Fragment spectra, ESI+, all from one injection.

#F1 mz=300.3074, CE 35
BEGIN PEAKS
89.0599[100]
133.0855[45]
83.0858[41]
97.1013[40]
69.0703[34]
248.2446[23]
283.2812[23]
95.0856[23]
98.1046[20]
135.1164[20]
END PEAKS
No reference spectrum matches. No formula scored well. Losses from the precursor: NH3 to 283.2812. By mass alone: 97.1013 C7H13+, 95.0856 C7H11+, 89.0599 C4H9O2+, 83.0858 C6H11+, 69.0703 C5H9+. Commonly read as 89.0599 (polyethylene glycol unit), though other structures fit. RT = 115 s

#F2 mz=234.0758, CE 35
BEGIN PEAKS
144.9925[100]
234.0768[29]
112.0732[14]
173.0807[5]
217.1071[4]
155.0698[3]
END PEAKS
Fragments: 144.9925 C3H6NaO3S+, 112.0732 C4H11NNaO+. Tentatively C[N+](C)(CCO)CCCS(=O)(=O)[O-] (C7H17NO4S, [M+Na]+). Class: Organic sulfonic acids and derivatives. RT = 410 s.
Ranked candidates for C7H17NO4S [M+Na]+: C[N+](C)(CCO)CCCS(=O)(=O)[O-], p=0.59; something else, p=0.41

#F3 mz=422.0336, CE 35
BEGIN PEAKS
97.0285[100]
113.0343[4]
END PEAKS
[M+NH4]+ of C9H14N2O12P2, probably Uridine 5'-diphosphate, O=c1ccn(C2OC(COP(=O)(O)OP(=O)(O)O)C(O)C2O)c(=O)[nH]1. Class: Pyrimidine nucleotides. RT = 578 s.
Ranked candidates for C9H14N2O12P2 [M+NH4]+: Uridine 5'-diphosphate, O=c1ccn(C2OC(COP(=O)(O)OP(=O)(O)O)C(O)C2O)c(=O)[nH]1, p=0.88; something else, p=0.12

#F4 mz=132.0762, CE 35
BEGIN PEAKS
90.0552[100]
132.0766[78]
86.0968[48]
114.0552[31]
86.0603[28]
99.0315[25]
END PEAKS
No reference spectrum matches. No formula scored well. By mass alone: 90.0552 C3H8NO2+, 86.0603 C4H8NO+. The spectrum may be mixed. RT = 1441 s

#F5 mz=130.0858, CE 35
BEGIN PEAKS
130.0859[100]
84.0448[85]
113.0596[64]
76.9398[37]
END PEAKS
Fragment formulas: 113.0596 C6H9O2+, 84.0448 C4H6NO+. Likely formula C6H11NO2 ([M+H]+, ion C6H12NO2+). The spectrum may be mixed. RT = 1484 s

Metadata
Organism: Mus musculus
Acquired on: Thermo Q Exactive Orbitrap
Sample: health: diabetic pregnancy (hyperglycemic); genotype: Akita diabetic dam; treatment: 13C-glucose infusion of dam for 3 hours; time: embryonic day 18; material: fetal brain
Study: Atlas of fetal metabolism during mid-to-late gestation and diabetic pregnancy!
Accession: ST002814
